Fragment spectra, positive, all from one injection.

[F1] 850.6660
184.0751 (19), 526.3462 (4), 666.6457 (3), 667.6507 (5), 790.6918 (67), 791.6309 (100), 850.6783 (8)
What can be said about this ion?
Probably PC O-42:5, C50H92NO7P, as [M+H]+. This scan alone may not settle the call. It comes off at 23.8 min.
Peak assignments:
  184.0751: C12H10NO+
  791.6309: C48H88O6P+ (loss of C2H5NO)

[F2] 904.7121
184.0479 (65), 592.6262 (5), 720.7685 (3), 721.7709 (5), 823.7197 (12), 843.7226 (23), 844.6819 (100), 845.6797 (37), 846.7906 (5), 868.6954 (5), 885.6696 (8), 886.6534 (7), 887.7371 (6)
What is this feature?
Ion formula probably C54H99NO7P+. This scan alone may not settle the call. It comes off at 23.9 min.

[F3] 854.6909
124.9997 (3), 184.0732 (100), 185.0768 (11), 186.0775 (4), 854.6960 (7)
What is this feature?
Probably PC O-42:4, C50H94NO7P, as [M+H]+. What was isolated is the M+2 isotope of that ion. It comes off at 23.9 min.

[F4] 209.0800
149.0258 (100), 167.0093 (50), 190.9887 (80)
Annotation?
Ion formula probably C11H13O4+. Much of the strong signal is not assigned to this ion. It comes off at 23.9 min.

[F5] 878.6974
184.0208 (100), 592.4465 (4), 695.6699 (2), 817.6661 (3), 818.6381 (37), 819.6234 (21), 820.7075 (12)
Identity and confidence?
Ion formula probably C52H97NO7P+. Much of the strong signal is not assigned to this ion. It comes off at 23.9 min.

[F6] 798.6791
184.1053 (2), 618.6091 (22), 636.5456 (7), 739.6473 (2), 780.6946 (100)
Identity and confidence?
Ion formula C47H92NO8+; adduct and structure open. This scan alone may not settle the call. Much of the strong signal is not assigned to this ion. It comes off at 24.0 min.

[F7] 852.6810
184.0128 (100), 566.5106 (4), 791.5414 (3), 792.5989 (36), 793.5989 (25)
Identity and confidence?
Ion formula probably C50H95NO7P+. This scan alone may not settle the call. It comes off at 24.0 min.
Peak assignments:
  792.5989: C47H85O7P+•

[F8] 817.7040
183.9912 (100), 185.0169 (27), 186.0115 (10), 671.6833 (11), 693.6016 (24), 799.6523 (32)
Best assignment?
Tentatively the lipid SM 42:1;O2 (C47H95N2O6P, [M+H]+). What was isolated is the M+2 isotope of that ion. It comes off at 24.0 min.

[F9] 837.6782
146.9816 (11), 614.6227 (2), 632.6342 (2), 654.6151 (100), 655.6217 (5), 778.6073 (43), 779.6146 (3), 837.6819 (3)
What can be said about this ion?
Probably SM 42:1;O2, C47H95N2O6P, as [M+Na]+. It comes off at 24.2 min.
Peak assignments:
  146.9816: C2H5NaO4P+
  778.6073: C44H86NNaO6P+ (loss of C3H9N)
  837.6819: C47H95N2NaO6P+ precursor

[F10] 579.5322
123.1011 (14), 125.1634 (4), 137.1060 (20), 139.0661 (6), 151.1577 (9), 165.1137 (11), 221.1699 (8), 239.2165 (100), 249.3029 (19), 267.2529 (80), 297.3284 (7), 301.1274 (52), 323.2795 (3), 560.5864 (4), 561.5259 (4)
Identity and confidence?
Ion formula C37H71O4+; adduct and structure open. This scan alone may not settle the call. It comes off at 24.3 min.

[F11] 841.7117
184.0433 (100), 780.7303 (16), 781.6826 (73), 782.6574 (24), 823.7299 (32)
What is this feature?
Probably SM 44:2;O2, C49H97N2O6P, as [M+H]+. This scan alone may not settle the call. It comes off at 24.3 min.
Peak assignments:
  781.6826: C48H94O5P+ (loss of CH4N2O)

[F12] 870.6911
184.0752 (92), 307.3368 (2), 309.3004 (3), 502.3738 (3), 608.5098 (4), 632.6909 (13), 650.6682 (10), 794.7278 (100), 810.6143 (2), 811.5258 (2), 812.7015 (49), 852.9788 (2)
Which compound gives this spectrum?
Ion formula probably C50H97NO8P+. Likely class: Glycerophospholipids. It comes off at 24.3 min.
Peak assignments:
  184.0752: C12H10NO+

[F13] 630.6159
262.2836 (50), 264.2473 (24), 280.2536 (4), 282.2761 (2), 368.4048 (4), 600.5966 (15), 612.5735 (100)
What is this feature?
Ion formula C42H80NO2+; adduct and structure open. This scan alone may not settle the call. Much of the strong signal is not assigned to this ion. It comes off at 24.5 min.

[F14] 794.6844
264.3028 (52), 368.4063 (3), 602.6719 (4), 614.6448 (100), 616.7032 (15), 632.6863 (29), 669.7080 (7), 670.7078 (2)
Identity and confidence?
Ion formula C48H92NO7+; adduct and structure open. This scan alone may not settle the call. It comes off at 24.5 min.

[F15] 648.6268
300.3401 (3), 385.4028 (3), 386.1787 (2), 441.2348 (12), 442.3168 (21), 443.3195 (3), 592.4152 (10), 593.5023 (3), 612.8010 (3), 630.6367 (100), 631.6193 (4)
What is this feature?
Ion formula C42H82NO3+; adduct and structure open. This scan alone may not settle the call. Much of the strong signal is not assigned to this ion. It comes off at 24.5 min.

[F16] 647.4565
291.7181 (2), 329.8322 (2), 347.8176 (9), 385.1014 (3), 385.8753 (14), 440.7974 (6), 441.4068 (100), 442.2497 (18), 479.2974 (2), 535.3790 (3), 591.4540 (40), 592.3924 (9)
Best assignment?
Ion formula C42H64O3P+; adduct and structure open. This scan alone may not settle the call. It comes off at 24.6 min.

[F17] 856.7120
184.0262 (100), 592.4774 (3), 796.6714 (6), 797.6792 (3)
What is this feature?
Ion formula probably C50H99NO7P+. This scan alone may not settle the call. Much of the strong signal is not assigned to this ion. It comes off at 24.6 min.

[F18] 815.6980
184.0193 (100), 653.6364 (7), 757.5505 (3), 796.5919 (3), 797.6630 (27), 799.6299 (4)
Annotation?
Ion formula probably C47H96N2O6P+. This scan alone may not settle the call. It comes off at 24.7 min.

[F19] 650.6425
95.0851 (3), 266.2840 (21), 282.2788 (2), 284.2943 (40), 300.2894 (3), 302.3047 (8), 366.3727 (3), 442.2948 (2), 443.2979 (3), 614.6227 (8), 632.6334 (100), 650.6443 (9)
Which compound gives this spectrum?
Tentatively the lipid Cer 42:1;O2 (C42H83NO3, [M+H]+). It comes off at 24.7 min.
Peak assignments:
  266.2840: C18H36N+
  284.2943: C18H38NO+
  302.3047: C18H40NO2+
  614.6227: C42H80NO+ (loss of 2 H2O)
  632.6334: C42H82NO2+ (loss of H2O)
  650.6443: C42H84NO3+ precursor

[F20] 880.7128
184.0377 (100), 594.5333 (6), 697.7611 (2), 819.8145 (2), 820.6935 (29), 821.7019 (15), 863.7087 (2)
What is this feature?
Ion formula probably C52H99NO7P+. This scan alone may not settle the call. It comes off at 24.7 min.

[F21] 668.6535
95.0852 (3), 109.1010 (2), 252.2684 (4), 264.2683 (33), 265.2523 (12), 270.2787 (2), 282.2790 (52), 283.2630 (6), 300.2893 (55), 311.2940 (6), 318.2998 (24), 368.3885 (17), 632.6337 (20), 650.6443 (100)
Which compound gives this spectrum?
Probably Cer 42:0;O3, C42H85NO4, as [M+H]+. It comes off at 24.8 min.
Peak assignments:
  264.2683: C18H34N+
  265.2523: C18H33O+
  282.2790: C18H36NO+
  283.2630: C18H35O2+
  300.2893: C18H38NO2+
  311.2940: C20H39O2+
  318.2998: C18H40NO3+
  368.3885: C24H50NO+
  632.6337: C42H82NO2+ (loss of 2 H2O)
  650.6443: C42H84NO3+ (loss of H2O)

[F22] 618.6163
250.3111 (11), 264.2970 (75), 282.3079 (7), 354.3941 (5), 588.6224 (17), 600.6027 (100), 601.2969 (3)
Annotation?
Ion formula probably C41H80NO2+. This scan alone may not settle the call. It comes off at 24.8 min.

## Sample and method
Source: Homo sapiens
Instrument: LTQ Velos ETD
This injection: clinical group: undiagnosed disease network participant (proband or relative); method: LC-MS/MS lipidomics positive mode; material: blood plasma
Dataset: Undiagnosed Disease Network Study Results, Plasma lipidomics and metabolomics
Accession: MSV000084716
